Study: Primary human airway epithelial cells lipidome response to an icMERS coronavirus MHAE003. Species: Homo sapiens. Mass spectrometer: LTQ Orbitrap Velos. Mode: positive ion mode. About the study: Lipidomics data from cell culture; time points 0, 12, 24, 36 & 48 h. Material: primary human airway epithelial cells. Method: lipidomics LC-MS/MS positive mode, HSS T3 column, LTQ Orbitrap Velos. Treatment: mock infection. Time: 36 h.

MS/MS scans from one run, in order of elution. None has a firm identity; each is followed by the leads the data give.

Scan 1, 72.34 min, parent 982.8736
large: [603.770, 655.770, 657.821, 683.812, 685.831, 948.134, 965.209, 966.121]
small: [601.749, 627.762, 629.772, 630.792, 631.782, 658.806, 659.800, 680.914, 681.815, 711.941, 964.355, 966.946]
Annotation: Ion formula probably C63H116NO6+. A better scan would help confirm this. Some main peaks are unassigned, so the spectrum may be mixed.

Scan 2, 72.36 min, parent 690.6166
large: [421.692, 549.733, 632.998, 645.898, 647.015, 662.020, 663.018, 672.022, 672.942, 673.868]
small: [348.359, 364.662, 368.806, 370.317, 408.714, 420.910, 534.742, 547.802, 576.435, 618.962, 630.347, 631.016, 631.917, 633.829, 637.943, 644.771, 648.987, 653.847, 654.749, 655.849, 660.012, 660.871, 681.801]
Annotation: Ion formula probably C47H80NO2+. A better scan would help confirm this.

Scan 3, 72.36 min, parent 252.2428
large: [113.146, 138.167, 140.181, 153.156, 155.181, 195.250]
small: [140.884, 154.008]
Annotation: The ion is C15H30N3+. A better scan would help confirm this. Some main peaks are unassigned, so the spectrum may be mixed.

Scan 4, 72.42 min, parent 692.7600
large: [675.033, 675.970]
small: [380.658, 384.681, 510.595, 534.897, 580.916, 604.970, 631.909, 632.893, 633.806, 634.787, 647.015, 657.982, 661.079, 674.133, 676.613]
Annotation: Reads as inorganic or metal-containing ion. Confidence 0.65.

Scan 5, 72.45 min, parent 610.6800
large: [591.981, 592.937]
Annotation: Reads as inorganic or metal-containing ion. A better scan would help confirm this. Confidence 0.78.

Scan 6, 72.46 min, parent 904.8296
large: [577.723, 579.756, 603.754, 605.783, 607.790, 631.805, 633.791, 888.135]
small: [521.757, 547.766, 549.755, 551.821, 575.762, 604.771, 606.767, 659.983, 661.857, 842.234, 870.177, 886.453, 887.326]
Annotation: Ion formula probably C57H110NO6+. A better scan would help confirm this.

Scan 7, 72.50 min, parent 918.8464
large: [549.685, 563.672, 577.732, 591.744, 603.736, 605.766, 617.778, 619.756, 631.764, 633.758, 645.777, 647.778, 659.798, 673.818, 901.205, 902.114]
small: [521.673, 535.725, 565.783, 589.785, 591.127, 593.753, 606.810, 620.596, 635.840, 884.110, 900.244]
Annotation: Ion formula probably C58H112NO6+.

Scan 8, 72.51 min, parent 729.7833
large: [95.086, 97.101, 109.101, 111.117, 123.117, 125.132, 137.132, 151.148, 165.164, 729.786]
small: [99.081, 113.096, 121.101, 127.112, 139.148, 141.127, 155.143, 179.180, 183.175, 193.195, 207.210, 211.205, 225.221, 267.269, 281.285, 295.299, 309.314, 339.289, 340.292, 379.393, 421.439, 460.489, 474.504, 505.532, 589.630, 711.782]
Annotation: Tentative formulas, best first: C51H101O+, score 0.67. The first would be C51H100O as [M+H]+. Under C51H101O+: fragment formulas: 589.630 C41H81O+, 505.532 C35H69O+, 421.439 C29H57O+, 379.393 C26H51O+, 309.314 C21H41O+, 295.299 C20H39O+, 281.285 C19H37O+, 267.269 C18H35O+, 225.221 C15H29O+, 211.205 C14H27O+, 207.210 C15H27+, 193.195 C14H25+, 183.175 C12H23O+, 179.180 C13H23+, 165.164 C12H21+, 155.143 C10H19O+, 151.148 C11H19+, 141.127 C9H17O+, 139.148 C10H19+, 137.132 C10H17+, 127.112 C8H15O+, 125.132 C9H17+, 123.117 C9H15+, 121.101 C9H13+, 113.096 C7H13O+, 111.117 C8H15+, 109.101 C8H13+, 99.081 C6H11O+, 97.101 C7H13+, 95.086 C7H11+.

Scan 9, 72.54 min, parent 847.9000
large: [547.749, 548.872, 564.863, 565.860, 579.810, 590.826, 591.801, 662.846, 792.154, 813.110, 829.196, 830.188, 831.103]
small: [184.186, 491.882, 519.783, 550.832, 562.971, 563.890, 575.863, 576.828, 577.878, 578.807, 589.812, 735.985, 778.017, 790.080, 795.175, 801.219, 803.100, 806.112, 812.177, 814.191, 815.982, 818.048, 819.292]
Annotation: Ion formula probably C57H116NO2+. The selected precursor is its M+1 isotope peak.

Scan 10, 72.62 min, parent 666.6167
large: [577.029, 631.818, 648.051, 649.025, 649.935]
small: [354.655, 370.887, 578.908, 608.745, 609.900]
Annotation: Ion formula probably C45H80NO2+. This ion alone may not settle the call.

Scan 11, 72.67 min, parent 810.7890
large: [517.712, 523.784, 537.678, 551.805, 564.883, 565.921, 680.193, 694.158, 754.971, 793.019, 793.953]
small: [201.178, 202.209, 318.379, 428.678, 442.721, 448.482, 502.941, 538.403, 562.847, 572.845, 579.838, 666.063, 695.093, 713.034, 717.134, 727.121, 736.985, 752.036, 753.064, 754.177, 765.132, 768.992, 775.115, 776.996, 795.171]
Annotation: Ion formula probably C51H104NO5+. A better scan would help confirm this.

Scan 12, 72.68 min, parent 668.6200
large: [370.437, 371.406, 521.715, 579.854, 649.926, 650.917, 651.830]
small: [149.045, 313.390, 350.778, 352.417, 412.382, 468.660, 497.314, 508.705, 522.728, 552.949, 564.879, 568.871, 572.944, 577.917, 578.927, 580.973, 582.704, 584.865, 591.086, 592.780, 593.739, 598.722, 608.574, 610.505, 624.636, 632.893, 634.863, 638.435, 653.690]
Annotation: Reads as inorganic or metal-containing ion. Confidence 0.65.

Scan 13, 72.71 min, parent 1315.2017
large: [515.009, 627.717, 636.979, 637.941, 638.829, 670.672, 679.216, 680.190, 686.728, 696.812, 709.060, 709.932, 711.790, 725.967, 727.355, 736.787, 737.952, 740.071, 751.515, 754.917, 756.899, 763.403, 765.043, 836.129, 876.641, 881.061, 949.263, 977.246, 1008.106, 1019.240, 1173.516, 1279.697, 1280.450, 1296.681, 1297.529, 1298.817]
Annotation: Ion formula probably C90H156NO4+. This ion alone may not settle the call. Some main peaks are unassigned, so the spectrum may be mixed.

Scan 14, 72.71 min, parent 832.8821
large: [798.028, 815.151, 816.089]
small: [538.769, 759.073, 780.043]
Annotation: Ion formula probably C56H114NO2+. A better scan would help confirm this. Some main peaks are unassigned, so the spectrum may be mixed.

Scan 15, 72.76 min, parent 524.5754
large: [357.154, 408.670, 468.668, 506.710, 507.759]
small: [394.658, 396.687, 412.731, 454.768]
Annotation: The ion is C35H74NO+. A better scan would help confirm this.
